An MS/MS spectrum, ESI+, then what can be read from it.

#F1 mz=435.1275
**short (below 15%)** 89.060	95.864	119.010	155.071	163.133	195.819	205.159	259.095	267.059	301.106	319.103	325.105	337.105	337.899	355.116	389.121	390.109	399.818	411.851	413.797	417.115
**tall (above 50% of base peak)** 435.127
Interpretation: Mass differences fit CH2O2 to 389.121, C6H8O6 to 259.095. Small ions: 163.133 C8H19O3+, 155.071 C8H11O3+, 89.060 C4H9O2+. Often a marker: 89.060 (polyethylene glycol unit); isomers are possible. CE 25.

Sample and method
Species named by the depositors: Homo sapiens
Title: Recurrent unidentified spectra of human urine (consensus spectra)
